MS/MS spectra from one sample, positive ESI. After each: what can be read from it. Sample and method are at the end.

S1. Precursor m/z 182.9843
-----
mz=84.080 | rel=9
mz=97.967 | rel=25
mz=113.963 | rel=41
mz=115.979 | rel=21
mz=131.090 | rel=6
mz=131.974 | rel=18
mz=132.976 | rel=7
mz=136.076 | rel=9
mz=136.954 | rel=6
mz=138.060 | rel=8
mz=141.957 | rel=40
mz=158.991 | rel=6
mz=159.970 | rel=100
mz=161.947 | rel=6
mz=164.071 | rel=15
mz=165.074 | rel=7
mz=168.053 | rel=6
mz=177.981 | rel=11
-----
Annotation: Likely inorganic or metal-containing ion. RT = 63 s

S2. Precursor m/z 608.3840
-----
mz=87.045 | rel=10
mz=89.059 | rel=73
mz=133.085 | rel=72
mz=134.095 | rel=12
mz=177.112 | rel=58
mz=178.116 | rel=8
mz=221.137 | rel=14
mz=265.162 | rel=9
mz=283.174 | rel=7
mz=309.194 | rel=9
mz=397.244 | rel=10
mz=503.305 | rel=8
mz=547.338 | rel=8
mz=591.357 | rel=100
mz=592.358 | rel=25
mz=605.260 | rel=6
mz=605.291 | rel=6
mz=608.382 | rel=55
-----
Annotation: Likely HO-PEG13-OH, OCCOCCOCCOCCOCCOCCOCCOCCOCCOCCOCCOCCOCCO (C26H54O14, [M+NH4]+). Class: Organooxygen compounds. RT = 66 s.
Structure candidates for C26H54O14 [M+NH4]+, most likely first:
- HO-PEG13-OH, OCCOCCOCCOCCOCCOCCOCCOCCOCCOCCOCCOCCOCCO, p=83%
- not listed, p=17%

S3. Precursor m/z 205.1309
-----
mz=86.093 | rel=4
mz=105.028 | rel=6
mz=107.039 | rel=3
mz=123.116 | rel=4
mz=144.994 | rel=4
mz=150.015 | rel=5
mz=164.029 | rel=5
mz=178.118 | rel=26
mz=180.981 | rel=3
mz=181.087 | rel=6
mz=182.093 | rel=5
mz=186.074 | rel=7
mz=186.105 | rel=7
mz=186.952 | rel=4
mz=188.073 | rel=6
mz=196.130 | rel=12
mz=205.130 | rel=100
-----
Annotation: The ion is C10H18N2NaO+. Another ion of the same compound would help confirm this. RT = 69 s

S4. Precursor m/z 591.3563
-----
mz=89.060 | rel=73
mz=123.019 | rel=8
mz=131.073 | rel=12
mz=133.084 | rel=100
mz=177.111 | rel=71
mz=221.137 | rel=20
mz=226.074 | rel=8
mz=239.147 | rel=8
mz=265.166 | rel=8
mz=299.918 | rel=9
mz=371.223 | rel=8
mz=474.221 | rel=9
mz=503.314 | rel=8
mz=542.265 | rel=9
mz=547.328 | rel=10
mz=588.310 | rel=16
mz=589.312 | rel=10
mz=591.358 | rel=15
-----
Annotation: Tentative composition C26H55O14+. Class: Organooxygen compounds. RT = 52 s

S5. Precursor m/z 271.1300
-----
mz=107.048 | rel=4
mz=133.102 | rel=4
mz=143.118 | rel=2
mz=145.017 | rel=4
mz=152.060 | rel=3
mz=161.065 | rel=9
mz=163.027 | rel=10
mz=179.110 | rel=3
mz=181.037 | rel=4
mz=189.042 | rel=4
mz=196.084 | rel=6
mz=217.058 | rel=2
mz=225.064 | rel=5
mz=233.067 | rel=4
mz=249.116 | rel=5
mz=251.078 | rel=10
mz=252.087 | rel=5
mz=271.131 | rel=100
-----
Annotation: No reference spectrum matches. Formula: undetermined. Fragments with one fitting formula: 143.118 C7H15N2O+. RT = 47 s

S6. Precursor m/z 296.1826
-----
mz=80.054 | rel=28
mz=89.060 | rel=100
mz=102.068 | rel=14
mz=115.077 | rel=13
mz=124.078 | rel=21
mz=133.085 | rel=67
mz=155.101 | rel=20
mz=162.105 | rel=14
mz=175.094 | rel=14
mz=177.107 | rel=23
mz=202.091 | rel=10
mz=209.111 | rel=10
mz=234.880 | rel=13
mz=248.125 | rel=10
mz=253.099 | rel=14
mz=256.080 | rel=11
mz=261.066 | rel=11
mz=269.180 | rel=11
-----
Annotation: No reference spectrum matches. Formula: undetermined. Fragments with one fitting formula: 133.085 C6H13O3+, 89.060 C4H9O2+. RT = 76 s

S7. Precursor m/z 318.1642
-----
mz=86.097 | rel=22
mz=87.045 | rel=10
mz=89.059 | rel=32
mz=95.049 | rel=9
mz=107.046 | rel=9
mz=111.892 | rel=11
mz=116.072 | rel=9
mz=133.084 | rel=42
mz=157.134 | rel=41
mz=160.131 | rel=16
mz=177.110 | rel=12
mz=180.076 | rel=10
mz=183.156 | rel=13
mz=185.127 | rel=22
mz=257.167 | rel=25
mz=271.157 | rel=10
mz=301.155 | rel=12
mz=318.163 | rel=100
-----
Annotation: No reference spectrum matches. Formula: undetermined. Fragments with one fitting formula: 95.049 C6H7O+, 89.059 C4H9O2+. RT = 71 s

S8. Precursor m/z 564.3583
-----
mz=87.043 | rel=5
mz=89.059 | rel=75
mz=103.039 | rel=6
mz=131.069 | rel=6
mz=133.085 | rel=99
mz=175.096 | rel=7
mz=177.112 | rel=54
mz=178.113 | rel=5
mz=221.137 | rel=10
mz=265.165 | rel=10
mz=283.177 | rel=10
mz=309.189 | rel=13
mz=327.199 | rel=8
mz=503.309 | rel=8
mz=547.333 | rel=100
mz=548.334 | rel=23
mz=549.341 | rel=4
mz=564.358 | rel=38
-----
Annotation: Peaks explained: 133.085 C6H13O3+, 89.059 C4H9O2+. dodecaethylene glycol, OCCOCCOCCOCCOCCOCCOCCOCCOCCOCCOCCOCCO; C24H50O13, [M+NH4]+. No standard was run. Class: Organooxygen compounds. RT = 56 s.
Structure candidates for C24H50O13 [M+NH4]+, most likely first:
- dodecaethylene glycol, OCCOCCOCCOCCOCCOCCOCCOCCOCCOCCOCCOCCO, p=97%
- not listed, p=3%

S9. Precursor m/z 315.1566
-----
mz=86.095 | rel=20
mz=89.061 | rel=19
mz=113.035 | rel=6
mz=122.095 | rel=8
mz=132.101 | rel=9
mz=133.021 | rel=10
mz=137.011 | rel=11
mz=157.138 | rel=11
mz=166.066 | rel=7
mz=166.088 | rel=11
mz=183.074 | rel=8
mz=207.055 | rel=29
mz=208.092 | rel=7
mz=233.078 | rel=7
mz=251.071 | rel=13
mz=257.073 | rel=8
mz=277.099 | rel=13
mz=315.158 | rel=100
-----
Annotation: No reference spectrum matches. Formula: undetermined. Fragments with one fitting formula: 122.095 C8H12N+. RT = 76 s

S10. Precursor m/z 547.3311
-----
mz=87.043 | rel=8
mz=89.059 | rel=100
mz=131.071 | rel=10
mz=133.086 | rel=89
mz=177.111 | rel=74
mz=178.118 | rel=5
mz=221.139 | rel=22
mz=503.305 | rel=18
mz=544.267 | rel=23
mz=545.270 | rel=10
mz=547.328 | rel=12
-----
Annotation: Fragments: 177.111 C8H17O4+, 133.086 C6H13O3+, 89.059 C4H9O2+. [M+H]+ of C24H50O13; best candidate, uncertain: dodecaethylene glycol, OCCOCCOCCOCCOCCOCCOCCOCCOCCOCCOCCOCCO. Class: Organooxygen compounds. RT = 44 s.
Structure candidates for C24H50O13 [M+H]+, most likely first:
- dodecaethylene glycol, OCCOCCOCCOCCOCCOCCOCCOCCOCCOCCOCCOCCO, p=67%
- not listed, p=33%

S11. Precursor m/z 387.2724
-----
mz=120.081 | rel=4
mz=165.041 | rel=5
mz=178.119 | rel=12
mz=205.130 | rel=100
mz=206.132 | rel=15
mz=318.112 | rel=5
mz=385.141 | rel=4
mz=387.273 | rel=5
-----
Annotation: The ion is C20H36N4NaO2+. A better scan would help confirm this. RT = 71 s

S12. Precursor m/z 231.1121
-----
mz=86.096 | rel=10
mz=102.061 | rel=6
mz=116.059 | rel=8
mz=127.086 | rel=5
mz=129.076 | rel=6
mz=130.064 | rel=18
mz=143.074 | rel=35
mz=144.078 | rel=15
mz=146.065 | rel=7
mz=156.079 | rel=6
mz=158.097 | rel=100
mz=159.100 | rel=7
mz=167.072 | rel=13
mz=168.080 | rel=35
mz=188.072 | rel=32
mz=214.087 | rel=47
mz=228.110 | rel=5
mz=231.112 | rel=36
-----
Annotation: The ion is C13H15N2O2+. A better scan would help confirm this. RT = 41 s

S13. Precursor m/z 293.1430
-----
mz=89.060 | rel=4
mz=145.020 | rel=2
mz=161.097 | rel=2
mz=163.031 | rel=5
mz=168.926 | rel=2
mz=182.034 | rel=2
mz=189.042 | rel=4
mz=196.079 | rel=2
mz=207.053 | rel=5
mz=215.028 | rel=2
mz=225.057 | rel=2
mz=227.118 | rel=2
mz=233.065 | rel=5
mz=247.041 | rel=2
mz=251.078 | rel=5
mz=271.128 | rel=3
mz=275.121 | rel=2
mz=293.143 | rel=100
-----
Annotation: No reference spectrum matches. Formula: undetermined. Fragments with one fitting formula: 89.060 C4H9O2+. RT = 58 s

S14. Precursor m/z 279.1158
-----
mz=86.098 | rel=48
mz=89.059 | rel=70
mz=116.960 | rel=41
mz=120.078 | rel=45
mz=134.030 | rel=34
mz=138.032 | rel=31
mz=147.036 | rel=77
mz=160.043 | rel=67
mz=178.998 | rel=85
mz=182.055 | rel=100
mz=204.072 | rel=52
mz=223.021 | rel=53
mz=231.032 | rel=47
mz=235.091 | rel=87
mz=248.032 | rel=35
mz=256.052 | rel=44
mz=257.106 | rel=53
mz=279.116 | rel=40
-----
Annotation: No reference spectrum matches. Formula: undetermined. Fragments with one fitting formula: 89.059 C4H9O2+. RT = 49 s

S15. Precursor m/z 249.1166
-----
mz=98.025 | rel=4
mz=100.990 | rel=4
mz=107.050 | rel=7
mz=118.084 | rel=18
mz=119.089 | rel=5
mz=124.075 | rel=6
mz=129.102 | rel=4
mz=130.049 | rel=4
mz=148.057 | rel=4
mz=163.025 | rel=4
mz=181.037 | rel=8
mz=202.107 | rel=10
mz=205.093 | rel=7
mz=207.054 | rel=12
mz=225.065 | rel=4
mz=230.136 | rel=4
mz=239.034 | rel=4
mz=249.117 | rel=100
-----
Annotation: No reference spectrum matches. Formula: undetermined. RT = 41 s

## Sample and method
Species: Homo sapiens
Mass spectrometer: maXis
Method: maXis QTOF LC-MS
Treatment: diet with more than 30 types of plants
Study: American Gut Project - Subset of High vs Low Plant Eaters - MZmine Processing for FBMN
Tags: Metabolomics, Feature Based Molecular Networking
